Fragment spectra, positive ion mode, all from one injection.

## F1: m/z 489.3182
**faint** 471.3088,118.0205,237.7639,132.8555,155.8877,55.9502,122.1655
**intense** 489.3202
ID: Tentative composition C27H46NaO6+. This scan alone may not settle the call. tR 226 s.

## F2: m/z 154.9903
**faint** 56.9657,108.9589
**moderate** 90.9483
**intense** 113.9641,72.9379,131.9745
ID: Likely inorganic or metal-containing ion. (p = 0.80). tR 214 s.

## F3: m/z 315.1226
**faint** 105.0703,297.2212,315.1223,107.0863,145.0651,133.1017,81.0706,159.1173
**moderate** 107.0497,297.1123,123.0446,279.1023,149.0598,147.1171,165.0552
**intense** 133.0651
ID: [M+H]+ of C18H18O5; a weak lead is 6-Hydroxyenterolactone, O=C1OCC(Cc2cccc(O)c2)C1Cc1cc(O)ccc1O or something close to it. Class: Furanoid lignans. (p = 0.52). tR 214 s.
Annotated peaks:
- 315.1223 = C18H19O5+ (precursor)
- 297.1123 = C18H17O4+ (H2O lost)
- 279.1023 = C18H15O3+ (2 H2O lost)
- 165.0552 = C9H9O3+
- 159.1173 = C12H15+
- 149.0598 = C9H9O2+
- 147.1171 = C11H15+
- 145.0651 = C10H9O+
- 133.1017 = C10H13+
- 133.0651 = C9H9O+
- 123.0446 = C7H7O2+
- 107.0863 = C8H11+
- 107.0497 = C7H7O+
- 105.0703 = C8H9+
- 81.0706 = C6H9+
Chance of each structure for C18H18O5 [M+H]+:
- 5-Hydroxyenterolactone, O=C1OCC(Cc2cccc(O)c2)C1Cc1cc(O)cc(O)c1 26%
- 4'-Hydroxyenterolactone, O=C1OCC(Cc2ccc(O)c(O)c2)C1Cc1cccc(O)c1 10%
- 4-Hydroxyenterolactone, O=C1OCC(Cc2cccc(O)c2)C1Cc1ccc(O)c(O)c1 8%
- 6'-Hydroxyenterolactone, O=C1OCC(Cc2cc(O)ccc2O)C1Cc1cccc(O)c1 4%
- 6-Hydroxyenterolactone, O=C1OCC(Cc2cccc(O)c2)C1Cc1cc(O)ccc1O 4%
- something else 48%

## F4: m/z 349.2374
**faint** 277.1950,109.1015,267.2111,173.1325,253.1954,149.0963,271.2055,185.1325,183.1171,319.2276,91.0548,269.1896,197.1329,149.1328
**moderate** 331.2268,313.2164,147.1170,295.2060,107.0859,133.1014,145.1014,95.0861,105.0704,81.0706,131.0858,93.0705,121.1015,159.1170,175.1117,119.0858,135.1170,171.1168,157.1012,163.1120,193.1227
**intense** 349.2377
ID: [M+H]+ of C21H32O4; a weak lead is Alfadolone, CC12CC(=O)C3C(CCC4CC(O)CCC43C)C1CCC2C(=O)CO or something close to it. Class: Steroids and steroid derivatives. (p = 0.69). tR 215 s.
Annotated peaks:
- 349.2377 = C21H33O4+ (precursor)
- 331.2268 = C21H31O3+ (H2O lost)
- 319.2276 = C20H31O3+ (CH2O lost)
- 313.2164 = C21H29O2+ (2 H2O lost)
- 295.2060 = C21H27O+ (3 H2O lost)
- 277.1950 = C21H25+ (H8O4 lost)
- 271.2055 = C19H27O+ (C2H6O3 lost)
- 269.1896 = C19H25O+ (C2H8O3 lost)
- 267.2111 = C20H27+ (CH6O4 lost)
- 253.1954 = C19H25+ (C2H8O4 lost)
- 193.1227 = C12H17O2+
- 185.1325 = C14H17+
- 183.1171 = C14H15+
- 175.1117 = C12H15O+
- 173.1325 = C13H17+
- 171.1168 = C13H15+
- 163.1120 = C11H15O+
- 159.1170 = C12H15+
- 157.1012 = C12H13+
- 149.1328 = C11H17+
- 149.0963 = C10H13O+
- 147.1170 = C11H15+
- 145.1014 = C11H13+
- 135.1170 = C10H15+
- 133.1014 = C10H13+
- 131.0858 = C10H11+
- 121.1015 = C9H13+
- 119.0858 = C9H11+
- 109.1015 = C8H13+
- 107.0859 = C8H11+
- 105.0704 = C8H9+
- 95.0861 = C7H11+
- 93.0705 = C7H9+
- 91.0548 = C7H7+
- 81.0706 = C6H9+
Chance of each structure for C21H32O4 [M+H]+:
- Alfadolone, CC12CC(=O)C3C(CCC4CC(O)CCC43C)C1CCC2C(=O)CO 30%
- CC(=O)C1(O)CCC2C3CCC4CC(O)CCC4(C)C3C(=O)CC21C 20%
- CC(=O)C1CCC2C3CCC4CC(O)C(O)CC4(C)C3C(=O)CC12C 7%
- something else 43%

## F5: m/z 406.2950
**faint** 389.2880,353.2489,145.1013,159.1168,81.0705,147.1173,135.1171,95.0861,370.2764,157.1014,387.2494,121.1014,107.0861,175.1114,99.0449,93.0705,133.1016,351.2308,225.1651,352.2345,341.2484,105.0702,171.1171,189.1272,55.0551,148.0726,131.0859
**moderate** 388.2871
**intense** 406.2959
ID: The ion is C24H40NO4+. tR 230 s.

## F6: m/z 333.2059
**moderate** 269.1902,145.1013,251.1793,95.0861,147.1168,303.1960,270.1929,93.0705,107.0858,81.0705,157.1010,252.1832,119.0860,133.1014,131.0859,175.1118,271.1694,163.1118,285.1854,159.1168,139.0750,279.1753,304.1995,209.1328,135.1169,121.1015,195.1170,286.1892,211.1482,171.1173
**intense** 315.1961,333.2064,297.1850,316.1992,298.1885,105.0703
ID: Ion C20H29O4+, likely [M+H]+ of C20H28O4; structure open. (p = 0.82). tR 225 s.
Annotated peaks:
- 333.2064 = C20H29O4+ (precursor)
- 315.1961 = C20H27O3+ (H2O lost)
- 303.1960 = C19H27O3+ (CH2O lost)
- 297.1850 = C20H25O2+ (2 H2O lost)
- 285.1854 = C19H25O2+ (CH4O2 lost)
- 279.1753 = C20H23O+ (3 H2O lost)
- 271.1694 = C18H23O2+ (C2H6O2 lost)
- 269.1902 = C19H25O+ (CH2O2 + H2O lost)
- 251.1793 = C19H23+ (CH6O4 lost)
- 211.1482 = C16H19+
- 175.1118 = C12H15O+
- 171.1173 = C13H15+
- 163.1118 = C11H15O+
- 159.1168 = C12H15+
- 157.1010 = C12H13+
- 147.1168 = C11H15+
- 145.1013 = C11H13+
- 139.0750 = C8H11O2+
- 135.1169 = C10H15+
- 133.1014 = C10H13+
- 131.0859 = C10H11+
- 121.1015 = C9H13+
- 119.0860 = C9H11+
- 107.0858 = C8H11+
- 105.0703 = C8H9+
- 95.0861 = C7H11+
- 93.0705 = C7H9+
- 81.0705 = C6H9+

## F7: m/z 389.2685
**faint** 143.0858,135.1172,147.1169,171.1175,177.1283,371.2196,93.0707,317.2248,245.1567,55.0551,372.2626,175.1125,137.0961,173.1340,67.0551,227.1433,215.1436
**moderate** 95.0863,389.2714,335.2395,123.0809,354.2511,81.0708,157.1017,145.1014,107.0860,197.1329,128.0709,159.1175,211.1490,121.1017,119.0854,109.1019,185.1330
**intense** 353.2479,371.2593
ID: Likely CC(CCC(=O)O)C1CCC2C3C(O)C(O)C4CC(O)CCC4(C)C3CC(O)C12C or a close isomer (C24H40O6, [M+H-2H2O]+). Class: Steroids and steroid derivatives. (p = 0.80). tR 219 s.
Annotated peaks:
- 389.2714 = C24H37O4+ (precursor)
- 371.2593 = C24H35O3+ (H2O lost)
- 353.2479 = C24H33O2+ (2 H2O lost)
- 227.1433 = C16H19O+
- 215.1436 = C15H19O+
- 211.1490 = C16H19+
- 197.1329 = C15H17+
- 185.1330 = C14H17+
- 177.1283 = C12H17O+
- 175.1125 = C12H15O+
- 171.1175 = C13H15+
- 159.1175 = C12H15+
- 157.1017 = C12H13+
- 147.1169 = C11H15+
- 145.1014 = C11H13+
- 143.0858 = C11H11+
- 137.0961 = C9H13O+
- 135.1172 = C10H15+
- 123.0809 = C8H11O+
- 121.1017 = C9H13+
- 119.0854 = C9H11+
- 109.1019 = C8H13+
- 107.0860 = C8H11+
- 95.0863 = C7H11+
- 93.0707 = C7H9+
- 81.0708 = C6H9+
- 67.0551 = C5H7+
- 55.0551 = C4H7+
Chance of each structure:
- 3beta,7alpha,12alpha-Trihydroxychol-5-en-24-oic Acid, CC(CCC(=O)O)C1CCC2C3C(O)C=C4CC(O)CCC4(C)C3CC(O)C12C as [M+H-H2O]+ 11%
- CC(CCC(=O)O)C1CCC2C3C(O)C(O)C4CC(O)CCC4(C)C3CC(O)C12C as [M+H-2H2O]+ 5%
- CC(CCC(=O)O)C1CCC2C3C(=O)C(O)C4CC(O)CCC4(C)C3CCC12C as [M+H-H2O]+ 4%
- something else 80%

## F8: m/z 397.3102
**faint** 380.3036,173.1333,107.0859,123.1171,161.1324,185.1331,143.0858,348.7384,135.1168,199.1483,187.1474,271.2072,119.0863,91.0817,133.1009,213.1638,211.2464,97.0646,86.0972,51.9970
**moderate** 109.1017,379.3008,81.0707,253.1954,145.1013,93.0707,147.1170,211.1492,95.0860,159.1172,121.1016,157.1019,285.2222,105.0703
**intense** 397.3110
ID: Losses from the precursor: H2O to 379.3008. By mass alone: 173.1333 C13H17+, 161.1324 C12H17+, 159.1172 C12H15+, 157.1019 C12H13+, 147.1170 C11H15+, 145.1013 C11H13+, 143.0858 C11H11+, 135.1168 C10H15+, 133.1009 C10H13+, 123.1171 C9H15+, 121.1016 C9H13+, 119.0863 C9H11+, 109.1017 C8H13+, 107.0859 C8H11+, 105.0703 C8H9+, 97.0646 C6H9O+, 95.0860 C7H11+, 86.0972 C5H12N+. tR 217 s.

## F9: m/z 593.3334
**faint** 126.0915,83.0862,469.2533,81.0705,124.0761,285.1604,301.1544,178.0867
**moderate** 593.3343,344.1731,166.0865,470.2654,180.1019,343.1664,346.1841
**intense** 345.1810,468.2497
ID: Tentatively Urobilinogen, CCC1=C(C)C(Cc2[nH]c(Cc3[nH]c(CC4NC(=O)C(C)=C4CC)c(C)c3CCC(=O)O)c(CCC(=O)O)c2C)NC1=O (C33H44N4O6, [M+H]+). Class: Tetrapyrroles and derivatives. (p = 0.54). tR 229 s.
Annotated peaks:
- 593.3343 = C33H45N4O6+ (precursor)
- 470.2654 = C26H36N3O5+
- 468.2497 = C26H34N3O5+
- 345.1810 = C19H25N2O4+
- 344.1731 = C19H24N2O4+•
- 343.1664 = C19H23N2O4+
- 301.1544 = C17H21N2O3+
- 285.1604 = C17H21N2O2+
- 180.1019 = C10H14NO2+
- 178.0867 = C10H12NO2+
- 166.0865 = C9H12NO2+
- 126.0915 = C7H12NO+
- 124.0761 = C7H10NO+
- 83.0862 = C6H11+
- 81.0705 = C6H9+
Chance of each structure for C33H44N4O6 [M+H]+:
- Urobilinogen, CCC1=C(C)C(Cc2[nH]c(Cc3[nH]c(CC4NC(=O)C(C)=C4CC)c(C)c3CCC(=O)O)c(CCC(=O)O)c2C)NC1=O 54%
- something else 46%

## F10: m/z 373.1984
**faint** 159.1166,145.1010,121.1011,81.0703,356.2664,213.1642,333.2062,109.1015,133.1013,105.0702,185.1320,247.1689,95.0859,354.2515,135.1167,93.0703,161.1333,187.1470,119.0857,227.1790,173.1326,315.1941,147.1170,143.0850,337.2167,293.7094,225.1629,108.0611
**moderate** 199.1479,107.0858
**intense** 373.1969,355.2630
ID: By mass alone: 173.1326 C13H17+, 161.1333 C12H17+, 159.1166 C12H15+, 147.1170 C11H15+, 145.1010 C11H13+, 135.1167 C10H15+, 133.1013 C10H13+, 121.1011 C9H13+, 119.0857 C9H11+, 109.1015 C8H13+, 107.0858 C8H11+, 105.0702 C8H9+, 95.0859 C7H11+, 93.0703 C7H9+, 81.0703 C6H9+. tR 226 s.

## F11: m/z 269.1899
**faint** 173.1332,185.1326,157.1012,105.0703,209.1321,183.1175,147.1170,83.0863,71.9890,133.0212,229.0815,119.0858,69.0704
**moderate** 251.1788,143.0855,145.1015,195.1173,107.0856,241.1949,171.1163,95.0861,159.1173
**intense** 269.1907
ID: The ion is C19H25O+. Class: Steroids and steroid derivatives. (p = 1.00). tR 226 s.
Annotated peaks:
- 269.1907 = C19H25O+ (precursor)
- 241.1949 = C18H25+ (CO lost)
- 209.1321 = C16H17+ (C3H8O lost)
- 195.1173 = C15H15+ (C4H10O lost)
- 185.1326 = C14H17+ (C5H8O lost)
- 183.1175 = C14H15+ (C5H10O lost)
- 173.1332 = C13H17+ (C6H8O lost)
- 171.1163 = C13H15+ (C6H10O lost)
- 159.1173 = C12H15+
- 157.1012 = C12H13+
- 147.1170 = C11H15+
- 145.1015 = C11H13+
- 143.0855 = C11H11+
- 119.0858 = C9H11+
- 107.0856 = C8H11+
- 105.0703 = C8H9+
- 95.0861 = C7H11+
- 83.0863 = C6H11+
- 69.0704 = C5H9+
Chance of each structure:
- 11-Ketoandrosterone, CC12CC(=O)C3C(CCC4CC(O)CCC43C)C1CCC2=O as [M+H-2H2O]+ 25%
- CC1=CC2CC(C)C3CCC(C)C4=C3C(OC4=O)C2(C)C1 as [M+H-H2O]+ 5%
- 7a hydroxy dhea, CC12CCC3C(C(O)C=C4CC(O)CCC43C)C1CCC2=O as [M+H-2H2O]+ 4%
- something else 66%

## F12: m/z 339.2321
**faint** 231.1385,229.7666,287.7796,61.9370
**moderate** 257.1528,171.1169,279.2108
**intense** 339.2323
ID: Tentative composition C23H31O2+. This scan alone may not settle the call. tR 215 s.

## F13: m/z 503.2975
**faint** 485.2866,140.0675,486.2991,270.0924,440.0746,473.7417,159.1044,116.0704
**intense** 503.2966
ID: The ion is C27H44NaO7+. This scan alone may not settle the call. tR 223 s.

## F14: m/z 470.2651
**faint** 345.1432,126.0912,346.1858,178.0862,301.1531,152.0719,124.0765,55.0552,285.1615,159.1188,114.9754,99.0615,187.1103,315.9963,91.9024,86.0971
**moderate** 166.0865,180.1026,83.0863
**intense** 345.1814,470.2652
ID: Tentative composition C26H36N3O5+. May be an in-source fragment. (p = 0.90). tR 218 s.
Annotated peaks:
- 470.2652 = C26H36N3O5+ (precursor)
- 345.1814 = C19H25N2O4+
- 285.1615 = C17H21N2O2+
- 180.1026 = C10H14NO2+
- 178.0862 = C10H12NO2+
- 166.0865 = C9H12NO2+
- 152.0719 = C8H10NO2+
- 126.0912 = C7H12NO+
- 124.0765 = C7H10NO+
- 86.0971 = C5H12N+
- 83.0863 = C6H11+
- 55.0552 = C4H7+

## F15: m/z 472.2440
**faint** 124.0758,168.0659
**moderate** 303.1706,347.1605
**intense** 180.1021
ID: Tentative composition C25H34N3O6+. This ion alone may not settle the call. (p = 0.50). tR 226 s.
Annotated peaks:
- 347.1605 = C18H23N2O5+
- 303.1706 = C17H23N2O3+
- 180.1021 = C10H14NO2+
- 168.0659 = C8H10NO3+
- 124.0758 = C7H10NO+

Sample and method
Species: Rattus norvegicus
Mass spectrometer: Q Exactive
Preparation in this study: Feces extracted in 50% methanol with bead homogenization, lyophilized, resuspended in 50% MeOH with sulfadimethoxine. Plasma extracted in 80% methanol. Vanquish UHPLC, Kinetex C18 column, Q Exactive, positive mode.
Latitude and longitude as deposited: 42.06 N, 87.67 W
Material: feces
Treatment: control diet
Sleep: sleep deprivation
Method: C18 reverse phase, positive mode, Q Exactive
Time: time point 4
Strain: Sprague Dawley
Extract: methanol-water methanol-water (1:1)
Study: ONR Primary - Stool and Plasma
